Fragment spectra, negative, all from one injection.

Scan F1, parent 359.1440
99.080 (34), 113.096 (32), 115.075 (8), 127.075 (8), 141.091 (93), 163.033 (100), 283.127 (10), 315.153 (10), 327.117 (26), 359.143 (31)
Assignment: No formula scored well. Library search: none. The spectrum may be mixed. Eluted at 89 s. CE 21.5.

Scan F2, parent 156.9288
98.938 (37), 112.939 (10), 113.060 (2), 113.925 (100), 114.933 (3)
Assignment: Reads as inorganic or metal-containing ion. The spectrum may be mixed. Eluted at 104 s. CE 21.5.

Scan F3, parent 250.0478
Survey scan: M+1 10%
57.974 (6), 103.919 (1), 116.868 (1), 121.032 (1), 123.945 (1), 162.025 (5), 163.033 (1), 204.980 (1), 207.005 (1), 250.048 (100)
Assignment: Tentative composition C11H12N3S2-. Eluted at 107 s. CE 21.5.

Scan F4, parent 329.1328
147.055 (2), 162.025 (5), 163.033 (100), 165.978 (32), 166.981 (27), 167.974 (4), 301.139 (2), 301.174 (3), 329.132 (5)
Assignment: C18H21N2O2S-; most likely C18H22N2O2S as [M-H]-. No structure assigned. Eluted at 121 s. CE 21.5.

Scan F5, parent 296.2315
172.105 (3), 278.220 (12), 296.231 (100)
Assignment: The ion is C18H31O3-. The selected precursor is its M+1 isotope peak. The spectrum may be mixed. Eluted at 136 s. CE 21.5.

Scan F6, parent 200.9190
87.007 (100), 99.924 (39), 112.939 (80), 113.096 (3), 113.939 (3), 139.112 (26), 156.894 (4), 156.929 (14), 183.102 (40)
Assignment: Reads as inorganic or metal-containing ion. The spectrum may be mixed. Eluted at 137 s. CE 21.5.

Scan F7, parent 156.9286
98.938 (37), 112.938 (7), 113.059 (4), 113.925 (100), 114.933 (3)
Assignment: Reads as inorganic or metal-containing ion. The spectrum may be mixed. Eluted at 140 s. CE 21.5.

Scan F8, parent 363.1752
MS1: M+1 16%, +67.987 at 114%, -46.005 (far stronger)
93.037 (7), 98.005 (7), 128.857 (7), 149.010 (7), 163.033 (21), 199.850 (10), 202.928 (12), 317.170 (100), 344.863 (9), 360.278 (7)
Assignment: Losses from the precursor: CH2O2 to 317.170. Candidate ion formulas, none certain: C19H27N2O3S-, score 0.32. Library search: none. Eluted at 141 s. CE 21.5.

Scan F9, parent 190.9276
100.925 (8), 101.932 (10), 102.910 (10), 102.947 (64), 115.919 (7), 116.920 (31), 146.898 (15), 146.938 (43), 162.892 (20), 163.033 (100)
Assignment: Reads as inorganic or metal-containing ion. The spectrum may be mixed. Eluted at 142 s. CE 21.5.

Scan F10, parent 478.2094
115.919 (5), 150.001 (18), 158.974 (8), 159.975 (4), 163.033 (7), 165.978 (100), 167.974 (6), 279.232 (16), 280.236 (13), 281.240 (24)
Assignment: No formula scored well. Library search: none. The spectrum may be mixed. Eluted at 142 s. CE 21.5.

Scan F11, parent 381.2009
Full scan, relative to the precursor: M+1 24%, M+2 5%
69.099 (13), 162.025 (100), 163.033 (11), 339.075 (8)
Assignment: Tentative composition C23H29N2OS-. Eluted at 148 s. CE 21.5.

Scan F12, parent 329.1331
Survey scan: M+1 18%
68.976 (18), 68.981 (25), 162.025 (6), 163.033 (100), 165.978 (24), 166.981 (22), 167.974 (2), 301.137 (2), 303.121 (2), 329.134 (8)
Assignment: Tentative composition C18H21N2O2S-. Eluted at 161 s. CE 21.5.

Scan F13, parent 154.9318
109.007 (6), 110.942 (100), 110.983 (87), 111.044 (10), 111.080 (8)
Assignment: Reads as inorganic or metal-containing ion. Eluted at 164 s. CE 21.5.

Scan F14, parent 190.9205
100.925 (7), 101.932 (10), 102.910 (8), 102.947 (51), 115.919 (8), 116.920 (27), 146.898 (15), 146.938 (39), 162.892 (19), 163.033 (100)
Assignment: Reads as inorganic or metal-containing ion. The spectrum may be mixed. Eluted at 168 s. CE 21.5.

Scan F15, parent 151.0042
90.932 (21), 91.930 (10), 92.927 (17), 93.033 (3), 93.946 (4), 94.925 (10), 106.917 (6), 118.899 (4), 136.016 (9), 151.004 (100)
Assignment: Reads as inorganic or metal-containing ion. Eluted at 177 s. CE 21.5.

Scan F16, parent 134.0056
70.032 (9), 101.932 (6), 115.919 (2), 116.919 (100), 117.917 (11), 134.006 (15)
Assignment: Reads as inorganic or metal-containing ion. The spectrum may be mixed. Eluted at 177 s. CE 21.5.

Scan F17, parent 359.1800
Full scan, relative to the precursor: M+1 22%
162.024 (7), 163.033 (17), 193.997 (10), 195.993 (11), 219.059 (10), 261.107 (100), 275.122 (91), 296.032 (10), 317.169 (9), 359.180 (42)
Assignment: Candidate ion formulas, none certain: C20H27N2O2S-, score 0.21. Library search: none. Eluted at 179 s. CE 21.5.

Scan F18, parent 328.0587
69.024 (5), 162.025 (6), 165.978 (100, C7H4NS2- (loss of C9H10N2O)), 328.058 (21, C16H14N3OS2- (precursor))
Assignment: C16H14N3OS2-; most likely C16H15N3OS2 as [M-H]-. No structure assigned. The spectrum may be mixed. Eluted at 184 s. CE 21.5.

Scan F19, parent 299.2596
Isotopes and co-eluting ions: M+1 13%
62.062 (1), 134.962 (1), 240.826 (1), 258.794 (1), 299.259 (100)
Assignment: Tentative composition C18H35O3-. Eluted at 186 s. CE 21.5.

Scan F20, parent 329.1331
57.974 (2), 162.025 (3), 163.033 (100, C8H7N2S- (loss of C10H14O2)), 165.978 (18), 165.991 (3), 166.982 (13), 167.974 (3), 283.262 (2), 329.133 (8, C18H21N2O2S- (precursor))
Assignment: C18H21N2O2S-; most likely C18H22N2O2S as [M-H]-. No structure assigned. Eluted at 187 s. CE 21.5.

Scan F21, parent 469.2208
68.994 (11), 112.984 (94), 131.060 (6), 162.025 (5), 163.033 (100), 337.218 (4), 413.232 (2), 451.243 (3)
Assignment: The ion is C25H32F3O5-. This ion alone may not settle the call. The spectrum may be mixed. Eluted at 203 s. CE 21.5.

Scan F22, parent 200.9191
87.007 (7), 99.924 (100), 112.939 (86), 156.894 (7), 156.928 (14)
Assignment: Reads as inorganic or metal-containing ion. The spectrum may be mixed. Eluted at 212 s. CE 21.5.

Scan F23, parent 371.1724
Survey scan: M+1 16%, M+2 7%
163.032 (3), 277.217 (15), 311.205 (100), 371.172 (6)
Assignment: Candidate ion formulas, none certain: C19H31O3S2-, score 0.35. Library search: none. Eluted at 219 s. CE 21.5.

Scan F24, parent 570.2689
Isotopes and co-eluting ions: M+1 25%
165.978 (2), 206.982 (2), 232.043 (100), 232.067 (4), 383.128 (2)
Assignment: Tentative composition C24H45NO12P-. Eluted at 219 s. CE 21.5.

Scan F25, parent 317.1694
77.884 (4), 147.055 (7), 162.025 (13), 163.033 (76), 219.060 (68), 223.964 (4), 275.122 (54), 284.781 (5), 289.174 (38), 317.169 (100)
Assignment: Losses from the precursor: CO to 289.174, C3H6 to 275.122. No formula scored well. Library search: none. Eluted at 225 s. CE 21.5.

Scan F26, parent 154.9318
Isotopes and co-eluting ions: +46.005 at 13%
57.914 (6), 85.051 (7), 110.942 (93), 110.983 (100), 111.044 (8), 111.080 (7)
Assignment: Reads as inorganic or metal-containing ion. Eluted at 229 s. CE 21.5.

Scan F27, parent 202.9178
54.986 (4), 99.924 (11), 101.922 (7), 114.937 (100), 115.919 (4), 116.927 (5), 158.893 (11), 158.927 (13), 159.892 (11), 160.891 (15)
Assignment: Reads as inorganic or metal-containing ion. Eluted at 232 s. CE 21.5.

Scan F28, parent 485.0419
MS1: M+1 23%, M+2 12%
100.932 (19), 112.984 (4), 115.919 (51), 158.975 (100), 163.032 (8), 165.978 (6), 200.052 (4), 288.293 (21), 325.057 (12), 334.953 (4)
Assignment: Reads as inorganic or metal-containing ion. Eluted at 244 s. CE 21.5.

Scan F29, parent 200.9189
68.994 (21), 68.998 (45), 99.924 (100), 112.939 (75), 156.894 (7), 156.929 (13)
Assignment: Reads as inorganic or metal-containing ion. The spectrum may be mixed. Eluted at 248 s. CE 21.5.

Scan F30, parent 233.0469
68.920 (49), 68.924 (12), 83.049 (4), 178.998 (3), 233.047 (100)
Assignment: Reads as inorganic or metal-containing ion. The spectrum may be mixed. Eluted at 252 s. CE 21.5.

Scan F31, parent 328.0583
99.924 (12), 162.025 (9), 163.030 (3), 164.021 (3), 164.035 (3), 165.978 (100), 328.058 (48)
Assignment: C16H14N3OS2-; most likely C16H15N3OS2 as [M-H]-. No structure assigned. The spectrum may be mixed. Eluted at 258 s. CE 21.5.

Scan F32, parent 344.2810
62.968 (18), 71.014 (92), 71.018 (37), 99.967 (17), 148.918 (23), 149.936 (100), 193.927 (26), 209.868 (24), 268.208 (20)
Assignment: Tentative composition C19H38NO4-. Much of the strong signal is not assigned to this ion. Eluted at 264 s. CE 21.5.

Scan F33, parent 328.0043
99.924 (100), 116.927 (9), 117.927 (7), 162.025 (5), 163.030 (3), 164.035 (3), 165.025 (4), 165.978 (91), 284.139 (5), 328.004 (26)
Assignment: Reads as inorganic or metal-containing ion. The spectrum may be mixed. Eluted at 270 s. CE 21.5.

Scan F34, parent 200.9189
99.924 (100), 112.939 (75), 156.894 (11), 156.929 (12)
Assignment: Reads as inorganic or metal-containing ion. The spectrum may be mixed. Eluted at 275 s. CE 21.5.

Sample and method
Organism: Solanum lycopersicum
MS platform: Thermo Q Exactive Plus Orbitrap
Run details: method: C30 reversed phase, negative mode; treatment: control (no waterlogging); extract: isopropanol/chloroform/methanol lipid extraction; strain: Moneymaker; material: roots
Title: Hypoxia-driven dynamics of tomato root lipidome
